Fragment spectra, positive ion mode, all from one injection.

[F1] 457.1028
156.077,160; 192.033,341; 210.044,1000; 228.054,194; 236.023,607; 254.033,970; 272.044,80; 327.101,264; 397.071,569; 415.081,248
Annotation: Small ions: 156.077 C6H10N3O2+. No confident formula. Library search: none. Eluted at 1.3 min.

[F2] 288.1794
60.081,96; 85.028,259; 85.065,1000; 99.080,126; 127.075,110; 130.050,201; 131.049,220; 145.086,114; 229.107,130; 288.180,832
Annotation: Likely formula C14H25NO5 ([M+H]+, ion C14H26NO5+). (p = 0.88). Eluted at 1.1 min.
Peak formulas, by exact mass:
- 288.180 C14H26NO5+ precursor
- 229.107 C11H17O5+ loss of C3H9N
- 145.086 C7H13O3+ loss of C7H13NO2
- 131.049 C9H7O+ loss of C5H19NO4
- 130.050 C5H8NO3+ loss of C9H18O2
- 127.075 C7H11O2+ loss of C7H15NO3
- 99.080 C6H11O+ loss of C8H15NO4
- 85.065 C5H9O+
- 85.028 C4H5O2+
- 60.081 C3H10N+
Chance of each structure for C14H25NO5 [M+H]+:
- C[N+](C)(C)CC(CC(=O)[O-])OC(=O)CC1CCCCO1 (in silico), p=0.09
- not listed, p=0.91

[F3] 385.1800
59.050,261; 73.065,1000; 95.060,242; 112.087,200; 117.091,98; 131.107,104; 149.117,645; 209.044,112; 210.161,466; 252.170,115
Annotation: Small ions: 149.117 C7H17O3+, 131.107 C7H15O2+, 117.091 C6H13O2+, 112.087 C5H10N3+, 95.060 C5H7N2+, 73.065 C4H9O+, 59.050 C3H7O+. No confident formula. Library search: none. Eluted at 1.2 min.

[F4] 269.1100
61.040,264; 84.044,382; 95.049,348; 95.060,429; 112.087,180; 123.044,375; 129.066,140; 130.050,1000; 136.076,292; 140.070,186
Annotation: Small ions: 140.070 C7H10NO2+, 130.050 C5H8NO3+, 129.066 C5H9N2O2+, 95.060 C5H7N2+, 95.049 C6H7O+, 84.044 C4H6NO+. Possible markers: 84.044 (glutamate or glutamine fragment). No confident formula. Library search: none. Eluted at 1.2 min.

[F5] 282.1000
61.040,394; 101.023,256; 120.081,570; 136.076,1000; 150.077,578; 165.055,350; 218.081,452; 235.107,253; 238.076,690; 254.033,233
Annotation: Small ions: 150.077 C6H8N5+, 136.076 C8H10NO+, 120.081 C8H10N+, 101.023 C4H5O3+. Possible markers: 136.076 (tyrosine immonium), 120.081 (phenylalanine immonium). No confident formula. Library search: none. Eluted at 1.3 min.

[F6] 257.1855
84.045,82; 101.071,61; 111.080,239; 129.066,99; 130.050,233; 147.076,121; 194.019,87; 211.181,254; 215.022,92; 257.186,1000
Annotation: Likely formula C13H24N2O3 ([M+H]+, ion C13H25N2O3+). Class: Carboxylic acids and derivatives. (p = 0.78). Eluted at 1.2 min.
Peak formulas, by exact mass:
- 257.186 C13H25N2O3+ precursor
- 211.181 C12H23N2O+ loss of CH2O2
- 147.076 C5H11N2O3+ loss of C8H14
- 130.050 C5H8NO3+ loss of C8H17N
- 129.066 C5H9N2O2+ loss of C8H16O
- 111.080 C7H11O+ loss of C6H14N2O2
- 101.071 C4H9N2O+ loss of C9H16O2
- 84.045 C4H6NO+ loss of C9H19NO2
Chance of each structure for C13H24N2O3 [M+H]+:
- 2-amino-6-(cyclohexanecarbonylamino)hexanoic acid, NC(CCCCNC(=O)C1CCCCC1)C(=O)O, p=0.15
- CCCCC=CC(=O)NC(CCCCN)C(=O)O (in silico), p=0.10
- not listed, p=0.75

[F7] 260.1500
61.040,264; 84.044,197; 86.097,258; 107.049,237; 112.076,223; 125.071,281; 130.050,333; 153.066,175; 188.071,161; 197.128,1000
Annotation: Tentative composition C12H22NO5+. This scan alone may not settle the call. Some main peaks are unassigned, so the spectrum may be mixed. Eluted at 1.2 min.

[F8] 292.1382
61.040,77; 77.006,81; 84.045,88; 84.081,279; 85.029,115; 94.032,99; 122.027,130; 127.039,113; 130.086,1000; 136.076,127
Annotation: Tentative composition C12H22NO7+. (p = 0.77). Eluted at 1.2 min.
Peak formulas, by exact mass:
- 136.076 C8H10NO+ loss of C4H12O6
- 130.086 C6H12NO2+ loss of C6H10O5
- 127.039 C6H7O3+ loss of C6H15NO4
- 85.029 C4H5O2+
- 84.081 C5H10N+
- 84.045 C4H6NO+

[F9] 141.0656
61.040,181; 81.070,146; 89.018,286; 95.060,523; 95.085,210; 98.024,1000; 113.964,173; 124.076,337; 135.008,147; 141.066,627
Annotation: Likely formula C6H8N2O2 ([M+H]+, ion C6H9N2O2+). (p = 0.89). Eluted at 1.3 min.
Peak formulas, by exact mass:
- 141.066 C6H9N2O2+ precursor
- 98.024 C4H4NO2+ loss of C2H5N
- 95.060 C5H7N2+ loss of CH2O2

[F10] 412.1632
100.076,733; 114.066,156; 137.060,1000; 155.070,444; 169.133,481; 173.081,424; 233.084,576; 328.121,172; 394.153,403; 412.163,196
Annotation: Neutral losses: H2O to 394.153. Small ions: 173.081 C8H13O4+, 169.133 C9H17N2O+, 155.070 C8H11O3+, 114.066 C4H8N3O+, 100.076 C5H10NO+. Formula candidates: C19H27ClN3O5+ (86% of fragment height). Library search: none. Eluted at 1.1 min.

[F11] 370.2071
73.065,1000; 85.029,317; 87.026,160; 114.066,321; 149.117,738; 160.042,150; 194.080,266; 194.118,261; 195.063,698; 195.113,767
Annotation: Small ions: 149.117 C7H17O3+, 114.066 C4H8N3O+, 85.029 C4H5O2+, 73.065 C4H9O+. No confident formula. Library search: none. Eluted at 1.2 min.

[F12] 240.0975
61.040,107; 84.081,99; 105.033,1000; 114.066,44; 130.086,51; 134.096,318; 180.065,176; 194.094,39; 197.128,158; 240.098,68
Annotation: The ion is C10H14N3O4+. This scan alone may not settle the call. (p = 0.96). Eluted at 1.3 min.
Peak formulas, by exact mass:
- 240.098 C10H14N3O4+ precursor
- 180.065 C9H10NO3+ loss of CH4N2O
- 134.096 C9H12N+ loss of CH2N2O4
- 130.086 C6H12NO2+ loss of C4H2N2O2
- 114.066 C4H8N3O+ loss of C6H6O3
- 105.033 C7H5O+ loss of C3H9N3O3
- 84.081 C5H10N+ loss of C5H4N2O4

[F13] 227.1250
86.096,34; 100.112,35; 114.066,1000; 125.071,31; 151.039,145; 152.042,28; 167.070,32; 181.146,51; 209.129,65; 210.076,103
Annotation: Possibly a dimer of the ion at 114.066. Small ions: 114.066 C4H8N3O+. Formula candidates: C8H15N6O2+ (46% of fragment height). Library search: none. Eluted at 1.3 min.

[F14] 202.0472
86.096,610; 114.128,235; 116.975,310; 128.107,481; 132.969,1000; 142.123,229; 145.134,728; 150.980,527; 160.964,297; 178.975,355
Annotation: The ion is C9H9NNaO3+. This ion alone may not settle the call. Some main peaks are unassigned, so the spectrum may be mixed. Eluted at 1.3 min.

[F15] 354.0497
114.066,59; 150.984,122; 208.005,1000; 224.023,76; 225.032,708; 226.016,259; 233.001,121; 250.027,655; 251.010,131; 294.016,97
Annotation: Small ions: 114.066 C4H8N3O+. Formula candidates: C12H12N5O6S+ (88% of fragment height). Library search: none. Eluted at 1.3 min.

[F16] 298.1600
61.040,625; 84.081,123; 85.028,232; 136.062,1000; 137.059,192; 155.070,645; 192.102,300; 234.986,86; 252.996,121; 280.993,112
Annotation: Small ions: 85.028 C4H5O2+, 84.081 C5H10N+. No confident formula. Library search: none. Eluted at 1.2 min.

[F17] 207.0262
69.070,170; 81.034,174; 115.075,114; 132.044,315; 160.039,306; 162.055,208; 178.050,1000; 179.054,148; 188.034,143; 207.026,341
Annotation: Tentative composition C8H8NaO5+. This ion alone may not settle the call. Some main peaks are unassigned, so the spectrum may be mixed. Eluted at 1.3 min.

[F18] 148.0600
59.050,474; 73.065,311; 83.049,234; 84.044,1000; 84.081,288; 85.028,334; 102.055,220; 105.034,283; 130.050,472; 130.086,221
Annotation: Tentatively glutamic acid, NC(CCC(=O)O)C(=O)O (C5H9NO4, [M+H]+). (p = 0.63). Eluted at 1.2 min.
Peak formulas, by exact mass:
- 130.050 C5H8NO3+ loss of H2O
- 102.055 C4H8NO2+ loss of CH2O2
- 85.028 C4H5O2+ loss of CH5NO2
- 84.044 C4H6NO+ loss of CH2O2 + H2O
- 73.065 C4H9O+ loss of CHNO3
- 59.050 C3H7O+ loss of C2H3NO3
Chance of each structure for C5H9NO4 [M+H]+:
- glutamic acid, NC(CCC(=O)O)C(=O)O, p=0.63
- not listed, p=0.37

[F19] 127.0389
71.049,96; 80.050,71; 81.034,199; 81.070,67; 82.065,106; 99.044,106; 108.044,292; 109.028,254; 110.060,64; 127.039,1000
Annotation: Neutral losses: H2O to 109.028, CO to 99.044, CH2O2 to 81.034. Small ions: 109.028 C6H5O2+, 99.044 C5H7O2+, 81.034 C5H5O+, 71.049 C4H7O+. No confident formula. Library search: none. Eluted at 1.2 min.

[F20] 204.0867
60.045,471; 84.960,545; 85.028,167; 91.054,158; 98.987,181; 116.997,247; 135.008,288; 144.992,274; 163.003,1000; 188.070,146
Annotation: Tentative composition C8H14NO5+. Some main peaks are unassigned, so the spectrum may be mixed. Eluted at 1.2 min.

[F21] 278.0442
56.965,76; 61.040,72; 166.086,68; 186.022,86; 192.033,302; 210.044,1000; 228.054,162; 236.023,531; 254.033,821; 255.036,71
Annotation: No confident formula. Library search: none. Eluted at 1.3 min.

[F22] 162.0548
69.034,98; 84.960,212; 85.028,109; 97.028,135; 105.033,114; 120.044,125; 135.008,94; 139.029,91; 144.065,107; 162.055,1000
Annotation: Tentative composition C9H8NO2+. Eluted at 1.1 min.

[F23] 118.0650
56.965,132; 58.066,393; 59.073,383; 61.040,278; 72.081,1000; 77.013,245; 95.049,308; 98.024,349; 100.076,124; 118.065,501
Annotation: Tentative composition C8H8N+. Eluted at 1.3 min.

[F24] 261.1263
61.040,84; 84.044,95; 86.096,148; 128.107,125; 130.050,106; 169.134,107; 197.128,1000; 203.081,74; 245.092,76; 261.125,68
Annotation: Likely formula C11H20N2O3S ([M+H]+, ion C11H21N2O3S+). (p = 0.73). Eluted at 1.1 min.
Peak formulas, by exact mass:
- 261.125 C11H21N2O3S+ precursor
- 197.128 C10H17N2O2+ loss of CH4OS
- 169.134 C9H17N2O+ loss of C2H4O2S
- 130.050 C5H8NO3+ loss of C6H13NS
- 128.107 C7H14NO+ loss of C4H7NO2S
- 86.096 C5H12N+ loss of C6H9NO3S
- 84.044 C4H6NO+ loss of C7H15NO2S

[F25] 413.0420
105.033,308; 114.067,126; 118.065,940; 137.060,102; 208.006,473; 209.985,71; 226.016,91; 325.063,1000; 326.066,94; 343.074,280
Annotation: Reads as iron adduct ion (FeC18H17N2O6+). (p = 0.65). Eluted at 1.3 min.

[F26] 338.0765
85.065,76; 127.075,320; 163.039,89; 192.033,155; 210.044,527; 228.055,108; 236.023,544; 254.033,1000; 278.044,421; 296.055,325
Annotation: Small ions: 127.075 C7H11O2+, 85.065 C5H9O+. No confident formula. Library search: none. Eluted at 1.3 min.

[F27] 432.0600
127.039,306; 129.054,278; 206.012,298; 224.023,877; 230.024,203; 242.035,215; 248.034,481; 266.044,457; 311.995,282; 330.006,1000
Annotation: Small ions: 129.054 C6H9O3+, 127.039 C6H7O3+. No confident formula. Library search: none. Eluted at 1.1 min.

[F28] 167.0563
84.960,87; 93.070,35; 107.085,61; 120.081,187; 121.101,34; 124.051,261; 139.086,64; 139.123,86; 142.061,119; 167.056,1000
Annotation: Likely formula C6H6N4O2 ([M+H]+, ion C6H7N4O2+). Eluted at 1.1 min.

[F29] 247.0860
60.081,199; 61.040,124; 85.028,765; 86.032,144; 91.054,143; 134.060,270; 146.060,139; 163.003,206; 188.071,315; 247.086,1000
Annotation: Tentative composition C16H11N2O+. This ion alone may not settle the call. Eluted at 1.2 min.

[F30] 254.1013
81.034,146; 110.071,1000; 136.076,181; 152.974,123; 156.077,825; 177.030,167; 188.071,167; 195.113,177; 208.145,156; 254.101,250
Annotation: Small ions: 136.076 C8H10NO+, 110.071 C5H8N3+, 81.034 C5H5O+. Possible markers: 136.076 (tyrosine immonium), 110.071 (histidine immonium). No confident formula. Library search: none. Eluted at 1.2 min.

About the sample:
Species: Homo sapiens
Acquired on: Q Exactive
Preparation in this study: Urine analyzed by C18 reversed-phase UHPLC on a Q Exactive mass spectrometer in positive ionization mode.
Sample: method: C18 RP-UHPLC positive mode, Q Exactive; clinical group: type 1 diabetes; material: urine
Data set: SEED Grants - - Urine
Accession: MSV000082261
